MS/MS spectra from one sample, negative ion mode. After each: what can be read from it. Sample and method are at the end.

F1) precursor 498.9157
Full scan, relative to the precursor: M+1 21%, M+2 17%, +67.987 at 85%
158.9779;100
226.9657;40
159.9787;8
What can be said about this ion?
Reads as inorganic or metal-containing ion. Estimated probability 0.80. Eluted at 63 s. Energy setting: 30.

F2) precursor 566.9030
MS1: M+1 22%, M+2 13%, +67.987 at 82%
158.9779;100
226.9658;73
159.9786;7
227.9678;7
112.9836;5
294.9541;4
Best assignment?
Reads as inorganic or metal-containing ion. Estimated probability 0.80. Eluted at 63 s. Energy setting: 30.

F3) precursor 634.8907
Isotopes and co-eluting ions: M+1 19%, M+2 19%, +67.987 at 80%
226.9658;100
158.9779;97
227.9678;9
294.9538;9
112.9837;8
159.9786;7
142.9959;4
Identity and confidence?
Reads as inorganic or metal-containing ion. Estimated probability 0.80. Eluted at 63 s. Energy setting: 30.

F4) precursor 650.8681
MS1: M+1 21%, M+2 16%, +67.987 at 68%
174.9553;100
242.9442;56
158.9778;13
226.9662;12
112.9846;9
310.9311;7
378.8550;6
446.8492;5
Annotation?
Reads as inorganic or metal-containing ion. Estimated probability 0.80. Eluted at 64 s. Energy setting: 30.

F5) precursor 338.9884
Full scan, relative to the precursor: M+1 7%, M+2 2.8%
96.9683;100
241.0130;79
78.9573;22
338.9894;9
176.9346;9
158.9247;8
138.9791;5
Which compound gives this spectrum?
Tentative composition C6H13O12P2-. This spectrum alone may not be enough to confirm it. Eluted at 64 s. Energy setting: 30.

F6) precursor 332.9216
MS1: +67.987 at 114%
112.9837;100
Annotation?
Likely salt cluster ion: C5HO6F6NaK-. A better scan would help confirm this. Estimated probability 0.94. Eluted at 64 s. Energy setting: 30.

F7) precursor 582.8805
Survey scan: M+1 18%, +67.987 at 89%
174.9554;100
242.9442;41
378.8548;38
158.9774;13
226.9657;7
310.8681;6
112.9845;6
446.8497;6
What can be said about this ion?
Reads as inorganic or metal-containing ion. Estimated probability 0.80. Eluted at 65 s. Energy setting: 30.

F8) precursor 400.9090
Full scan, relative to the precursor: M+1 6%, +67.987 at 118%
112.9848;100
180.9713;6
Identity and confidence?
Reads as inorganic or metal-containing ion. Estimated probability 0.80. Eluted at 65 s. Energy setting: 30.

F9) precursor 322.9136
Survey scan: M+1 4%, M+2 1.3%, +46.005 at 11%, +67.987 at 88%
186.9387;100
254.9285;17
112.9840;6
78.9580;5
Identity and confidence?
Reads as inorganic or metal-containing ion. Estimated probability 0.80. Eluted at 65 s. Energy setting: 30.

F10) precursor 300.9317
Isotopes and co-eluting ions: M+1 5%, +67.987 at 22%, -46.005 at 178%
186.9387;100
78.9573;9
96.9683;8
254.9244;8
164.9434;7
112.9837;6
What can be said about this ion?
Reads as inorganic or metal-containing ion. Estimated probability 0.80. Eluted at 65 s. Energy setting: 30.

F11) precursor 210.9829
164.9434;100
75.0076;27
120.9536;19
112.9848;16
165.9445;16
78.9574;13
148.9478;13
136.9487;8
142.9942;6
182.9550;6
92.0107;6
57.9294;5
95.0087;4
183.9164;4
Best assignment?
Reads as inorganic or metal-containing ion. Estimated probability 0.80. Eluted at 66 s. Energy setting: 30.

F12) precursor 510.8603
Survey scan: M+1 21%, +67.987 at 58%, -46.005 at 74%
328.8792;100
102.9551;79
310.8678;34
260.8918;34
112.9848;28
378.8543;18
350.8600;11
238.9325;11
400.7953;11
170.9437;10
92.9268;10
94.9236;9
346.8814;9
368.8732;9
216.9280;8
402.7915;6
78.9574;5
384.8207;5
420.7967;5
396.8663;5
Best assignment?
Reads as inorganic or metal-containing ion. Estimated probability 0.80. Eluted at 66 s. Energy setting: 30.

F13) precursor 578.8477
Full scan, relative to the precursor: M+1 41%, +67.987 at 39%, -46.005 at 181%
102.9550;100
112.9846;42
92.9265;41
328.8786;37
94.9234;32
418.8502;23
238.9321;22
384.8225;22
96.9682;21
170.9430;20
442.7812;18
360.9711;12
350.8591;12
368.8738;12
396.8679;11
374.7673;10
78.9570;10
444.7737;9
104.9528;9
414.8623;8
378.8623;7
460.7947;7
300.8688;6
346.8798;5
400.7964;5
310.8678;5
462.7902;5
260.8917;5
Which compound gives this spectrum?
Reads as inorganic or metal-containing ion. Estimated probability 0.80. Eluted at 66 s. Energy setting: 30.

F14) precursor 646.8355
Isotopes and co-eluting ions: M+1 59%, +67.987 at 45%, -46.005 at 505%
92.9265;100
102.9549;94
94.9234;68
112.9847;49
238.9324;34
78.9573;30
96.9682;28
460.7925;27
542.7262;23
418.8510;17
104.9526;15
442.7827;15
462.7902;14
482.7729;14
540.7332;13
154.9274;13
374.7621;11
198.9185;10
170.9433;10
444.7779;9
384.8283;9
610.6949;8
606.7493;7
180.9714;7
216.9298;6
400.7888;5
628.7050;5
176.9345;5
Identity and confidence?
Reads as inorganic or metal-containing ion. Estimated probability 0.80. Eluted at 66 s. Energy setting: 30.

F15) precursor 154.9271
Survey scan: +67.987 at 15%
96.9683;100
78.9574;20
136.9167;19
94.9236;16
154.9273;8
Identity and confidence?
Reads as inorganic or metal-containing ion. Estimated probability 0.80. Eluted at 68 s. Energy setting: 30.

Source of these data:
Sample origin: Homo sapiens
Acquired on: Agilent 6545 QTOF
Study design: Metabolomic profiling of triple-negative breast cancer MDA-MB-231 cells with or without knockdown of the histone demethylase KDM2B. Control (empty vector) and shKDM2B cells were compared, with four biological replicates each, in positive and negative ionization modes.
Sample metadata: strain: MDA-MB-231; extract: 80% methanol; genotype: KDM2B knockdown (shKDM2B); material: breast cancer cells; chromatography: Reversed phase; Agilent InfityLab Poroshell 120 SB-C18 (100 x 2.1mm, 2.7um)
Title: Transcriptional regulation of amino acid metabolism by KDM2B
